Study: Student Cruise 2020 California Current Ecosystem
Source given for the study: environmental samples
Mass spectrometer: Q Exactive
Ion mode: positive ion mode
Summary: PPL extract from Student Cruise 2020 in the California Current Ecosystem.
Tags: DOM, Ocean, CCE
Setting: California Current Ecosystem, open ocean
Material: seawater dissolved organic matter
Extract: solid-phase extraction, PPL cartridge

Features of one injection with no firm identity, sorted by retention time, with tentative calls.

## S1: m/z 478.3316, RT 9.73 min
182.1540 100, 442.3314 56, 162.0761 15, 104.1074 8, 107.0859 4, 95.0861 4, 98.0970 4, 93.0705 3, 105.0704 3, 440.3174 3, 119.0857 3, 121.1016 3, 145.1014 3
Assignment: Formula candidates: C31H44NO3+ (score 0.82, explains 89%). Assuming C31H44NO3+: assigned ions: 182.1540 C11H20NO+, 104.1074 C5H14NO+. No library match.

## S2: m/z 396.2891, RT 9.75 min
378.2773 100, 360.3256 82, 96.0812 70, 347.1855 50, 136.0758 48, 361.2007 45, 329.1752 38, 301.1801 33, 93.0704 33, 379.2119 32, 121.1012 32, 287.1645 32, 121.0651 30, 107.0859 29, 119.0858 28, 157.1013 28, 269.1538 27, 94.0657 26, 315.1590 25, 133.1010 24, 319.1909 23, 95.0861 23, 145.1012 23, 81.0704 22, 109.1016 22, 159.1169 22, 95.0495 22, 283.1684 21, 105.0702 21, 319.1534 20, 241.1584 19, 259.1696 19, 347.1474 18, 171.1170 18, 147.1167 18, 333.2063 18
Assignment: Composition C26H38NO2+; not identified further. A better scan would help confirm this.
Fragment ions: 269.1538 C18H21O2+; 259.1696 C17H23O2+; 241.1584 C17H21O+; 171.1170 C13H15+; 159.1169 C12H15+; 157.1013 C12H13+; 147.1167 C11H15+; 145.1012 C11H13+; 136.0758 C8H10NO+; 133.1010 C10H13+; 121.1012 C9H13+; 121.0651 C8H9O+; 119.0858 C9H11+; 109.1016 C8H13+; 107.0859 C8H11+; 105.0702 C8H9+; 96.0812 C6H10N+; 95.0861 C7H11+; 95.0495 C6H7O+; 94.0657 C6H8N+; 93.0704 C7H9+; 81.0704 C6H9+

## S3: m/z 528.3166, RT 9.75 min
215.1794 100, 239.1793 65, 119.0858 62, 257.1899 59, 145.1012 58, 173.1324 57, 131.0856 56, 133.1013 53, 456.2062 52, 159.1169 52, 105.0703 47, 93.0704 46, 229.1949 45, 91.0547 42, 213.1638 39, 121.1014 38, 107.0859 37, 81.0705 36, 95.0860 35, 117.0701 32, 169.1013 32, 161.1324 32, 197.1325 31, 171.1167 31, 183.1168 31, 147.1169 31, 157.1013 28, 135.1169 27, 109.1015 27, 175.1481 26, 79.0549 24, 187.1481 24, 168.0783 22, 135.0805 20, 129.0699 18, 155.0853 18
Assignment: Tentative composition C27H46NO9+.
Fragment ions: 257.1899 C18H25O+; 239.1793 C18H23+; 229.1949 C17H25+; 215.1794 C16H23+; 213.1638 C16H21+; 197.1325 C15H17+; 187.1481 C14H19+; 183.1168 C14H15+; 175.1481 C13H19+; 173.1324 C13H17+; 171.1167 C13H15+; 169.1013 C13H13+; 168.0783 C9H12O3+•; 161.1324 C12H17+; 159.1169 C12H15+; 157.1013 C12H13+; 155.0853 C12H11+; 147.1169 C11H15+; 145.1012 C11H13+; 135.1169 C10H15+; 135.0805 C9H11O+; 133.1013 C10H13+; 131.0856 C10H11+; 129.0699 C10H9+; 121.1014 C9H13+; 119.0858 C9H11+; 117.0701 C9H9+; 109.1015 C8H13+; 107.0859 C8H11+; 105.0703 C8H9+; 95.0860 C7H11+; 93.0704 C7H9+; 91.0547 C7H7+; 81.0705 C6H9+; 79.0549 C6H7+
